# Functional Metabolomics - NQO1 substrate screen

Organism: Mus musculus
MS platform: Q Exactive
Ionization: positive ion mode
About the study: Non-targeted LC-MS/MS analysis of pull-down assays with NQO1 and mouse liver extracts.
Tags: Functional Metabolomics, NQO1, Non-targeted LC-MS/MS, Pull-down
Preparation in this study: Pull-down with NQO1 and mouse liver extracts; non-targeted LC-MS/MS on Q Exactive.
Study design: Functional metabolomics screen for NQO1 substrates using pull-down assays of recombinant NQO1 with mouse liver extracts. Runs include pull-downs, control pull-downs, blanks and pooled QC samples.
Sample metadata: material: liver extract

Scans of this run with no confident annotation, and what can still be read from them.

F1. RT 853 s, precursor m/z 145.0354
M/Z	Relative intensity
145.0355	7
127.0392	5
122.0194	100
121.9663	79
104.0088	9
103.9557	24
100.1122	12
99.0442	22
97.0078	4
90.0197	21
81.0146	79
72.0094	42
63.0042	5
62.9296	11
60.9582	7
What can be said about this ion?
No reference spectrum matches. No confident formula.

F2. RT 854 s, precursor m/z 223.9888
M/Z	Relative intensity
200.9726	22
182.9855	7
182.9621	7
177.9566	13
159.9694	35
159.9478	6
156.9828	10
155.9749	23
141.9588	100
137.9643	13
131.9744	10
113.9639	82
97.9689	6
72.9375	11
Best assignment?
Reads as inorganic or metal-containing ion. Estimated probability 0.80.

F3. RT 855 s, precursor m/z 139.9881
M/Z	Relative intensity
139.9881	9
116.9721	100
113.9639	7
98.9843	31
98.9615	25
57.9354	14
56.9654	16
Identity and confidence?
Reads as inorganic or metal-containing ion. Estimated probability 0.80.

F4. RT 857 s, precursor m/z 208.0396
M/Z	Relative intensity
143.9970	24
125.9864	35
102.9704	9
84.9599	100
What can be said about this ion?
Probably not a sample metabolite as such: calcium adduct ion, CaC7H10N3O2+. Estimated probability 0.80.

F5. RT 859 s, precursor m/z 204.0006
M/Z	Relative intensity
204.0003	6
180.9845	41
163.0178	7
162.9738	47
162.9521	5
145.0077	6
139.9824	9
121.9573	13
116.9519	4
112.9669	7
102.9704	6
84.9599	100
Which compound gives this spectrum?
Reads as inorganic or metal-containing ion. Estimated probability 0.80.

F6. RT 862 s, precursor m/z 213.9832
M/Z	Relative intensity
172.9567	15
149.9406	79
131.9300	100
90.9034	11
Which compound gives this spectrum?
Reads as inorganic or metal-containing ion. Estimated probability 0.80.

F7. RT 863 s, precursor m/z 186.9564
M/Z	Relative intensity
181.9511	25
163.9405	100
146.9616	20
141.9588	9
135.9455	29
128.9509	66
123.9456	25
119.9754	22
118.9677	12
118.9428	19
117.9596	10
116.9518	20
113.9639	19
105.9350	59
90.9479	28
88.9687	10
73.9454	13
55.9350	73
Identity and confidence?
Reads as inorganic or metal-containing ion. Estimated probability 0.80.

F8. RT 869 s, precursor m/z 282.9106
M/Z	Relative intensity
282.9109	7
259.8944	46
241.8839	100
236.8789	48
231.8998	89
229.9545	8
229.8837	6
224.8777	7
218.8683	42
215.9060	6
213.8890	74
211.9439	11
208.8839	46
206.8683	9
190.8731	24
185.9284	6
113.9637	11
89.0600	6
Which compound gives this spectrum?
Reads as inorganic or metal-containing ion. Estimated probability 0.80.

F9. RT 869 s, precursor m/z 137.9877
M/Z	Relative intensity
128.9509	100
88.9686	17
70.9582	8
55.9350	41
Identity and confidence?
Reads as inorganic or metal-containing ion. Estimated probability 0.80.

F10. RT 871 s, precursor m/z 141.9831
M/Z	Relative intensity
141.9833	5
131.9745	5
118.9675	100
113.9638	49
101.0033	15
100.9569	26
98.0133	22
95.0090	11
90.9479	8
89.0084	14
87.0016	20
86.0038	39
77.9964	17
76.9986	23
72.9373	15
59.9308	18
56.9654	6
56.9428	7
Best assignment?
Reads as inorganic or metal-containing ion. This scan alone may not settle the call. Estimated probability 0.78.

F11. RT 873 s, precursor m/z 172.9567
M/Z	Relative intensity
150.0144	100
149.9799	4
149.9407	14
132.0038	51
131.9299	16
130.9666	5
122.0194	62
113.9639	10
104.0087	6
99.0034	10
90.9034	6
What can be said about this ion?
Reads as inorganic or metal-containing ion. This scan alone may not settle the call. Estimated probability 0.78.

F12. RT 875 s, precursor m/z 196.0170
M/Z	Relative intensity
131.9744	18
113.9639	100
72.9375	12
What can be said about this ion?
Reads as inorganic or metal-containing ion. Estimated probability 0.80.

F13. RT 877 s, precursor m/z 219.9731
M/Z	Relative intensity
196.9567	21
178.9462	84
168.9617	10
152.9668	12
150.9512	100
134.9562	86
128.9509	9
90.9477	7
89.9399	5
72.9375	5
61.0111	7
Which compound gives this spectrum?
Reads as inorganic or metal-containing ion. Estimated probability 0.80.

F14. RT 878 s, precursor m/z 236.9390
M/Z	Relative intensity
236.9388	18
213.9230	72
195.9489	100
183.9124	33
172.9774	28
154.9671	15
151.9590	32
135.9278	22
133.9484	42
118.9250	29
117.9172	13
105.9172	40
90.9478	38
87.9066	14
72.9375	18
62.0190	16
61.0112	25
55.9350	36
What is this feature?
Reads as inorganic or metal-containing ion. Estimated probability 0.80.

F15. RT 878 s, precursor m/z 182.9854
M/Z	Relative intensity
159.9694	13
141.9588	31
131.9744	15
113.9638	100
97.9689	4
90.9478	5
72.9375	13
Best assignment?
Reads as inorganic or metal-containing ion. Estimated probability 0.80.

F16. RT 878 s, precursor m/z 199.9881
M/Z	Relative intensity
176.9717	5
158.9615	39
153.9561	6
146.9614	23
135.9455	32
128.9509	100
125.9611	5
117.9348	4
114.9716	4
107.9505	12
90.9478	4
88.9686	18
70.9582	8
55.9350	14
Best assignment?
Reads as inorganic or metal-containing ion. Estimated probability 0.80.

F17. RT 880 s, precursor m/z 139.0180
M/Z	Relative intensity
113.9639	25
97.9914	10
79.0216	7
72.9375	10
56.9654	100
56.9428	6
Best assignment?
Reads as inorganic or metal-containing ion. Estimated probability 0.80.

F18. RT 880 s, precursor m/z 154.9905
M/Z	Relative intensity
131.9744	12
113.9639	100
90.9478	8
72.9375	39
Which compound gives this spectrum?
Reads as inorganic or metal-containing ion. Estimated probability 0.80.

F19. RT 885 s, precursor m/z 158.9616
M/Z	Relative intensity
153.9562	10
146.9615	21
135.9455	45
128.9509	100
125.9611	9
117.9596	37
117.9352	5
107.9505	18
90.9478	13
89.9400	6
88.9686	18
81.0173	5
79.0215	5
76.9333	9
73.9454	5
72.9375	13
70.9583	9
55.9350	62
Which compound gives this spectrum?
Reads as inorganic or metal-containing ion. Estimated probability 0.80.

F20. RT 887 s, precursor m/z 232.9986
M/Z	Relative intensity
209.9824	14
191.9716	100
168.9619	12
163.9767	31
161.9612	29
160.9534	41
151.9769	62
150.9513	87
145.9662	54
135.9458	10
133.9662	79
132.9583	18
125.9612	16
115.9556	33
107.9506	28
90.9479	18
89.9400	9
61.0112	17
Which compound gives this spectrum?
Reads as inorganic or metal-containing ion. Estimated probability 0.80.

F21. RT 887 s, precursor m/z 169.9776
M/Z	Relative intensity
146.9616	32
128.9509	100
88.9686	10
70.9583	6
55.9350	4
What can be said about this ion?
Reads as inorganic or metal-containing ion. Estimated probability 0.80.

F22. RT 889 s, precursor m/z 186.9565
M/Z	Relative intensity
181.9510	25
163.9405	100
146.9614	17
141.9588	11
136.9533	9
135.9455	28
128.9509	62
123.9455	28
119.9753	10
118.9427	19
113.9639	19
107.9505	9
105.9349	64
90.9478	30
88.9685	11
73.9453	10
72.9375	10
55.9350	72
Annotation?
Reads as inorganic or metal-containing ion. Estimated probability 0.80.

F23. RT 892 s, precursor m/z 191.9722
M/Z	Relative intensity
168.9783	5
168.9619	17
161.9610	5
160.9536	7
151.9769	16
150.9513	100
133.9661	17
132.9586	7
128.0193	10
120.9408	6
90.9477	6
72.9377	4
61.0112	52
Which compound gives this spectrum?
Reads as inorganic or metal-containing ion. Estimated probability 0.80.

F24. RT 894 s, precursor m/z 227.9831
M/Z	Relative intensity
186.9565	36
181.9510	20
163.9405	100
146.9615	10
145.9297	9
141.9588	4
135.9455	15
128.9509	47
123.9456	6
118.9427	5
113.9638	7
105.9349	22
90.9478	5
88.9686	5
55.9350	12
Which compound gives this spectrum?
Reads as inorganic or metal-containing ion. Estimated probability 0.80.

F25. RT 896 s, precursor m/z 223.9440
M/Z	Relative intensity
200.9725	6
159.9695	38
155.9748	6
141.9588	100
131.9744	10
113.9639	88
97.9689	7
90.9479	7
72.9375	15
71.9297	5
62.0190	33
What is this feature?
Reads as inorganic or metal-containing ion. Estimated probability 0.80.

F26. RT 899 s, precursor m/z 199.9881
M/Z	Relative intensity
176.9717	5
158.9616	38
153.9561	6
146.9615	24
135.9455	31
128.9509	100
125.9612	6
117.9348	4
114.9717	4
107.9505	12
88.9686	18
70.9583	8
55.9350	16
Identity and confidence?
Reads as inorganic or metal-containing ion. Estimated probability 0.80.

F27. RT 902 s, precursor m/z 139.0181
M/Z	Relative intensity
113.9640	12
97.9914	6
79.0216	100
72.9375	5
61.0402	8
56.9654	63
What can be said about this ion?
Probably not a sample metabolite as such: calcium adduct ion, CaC4H7N2O+. This scan alone may not settle the call. Estimated probability 0.91.
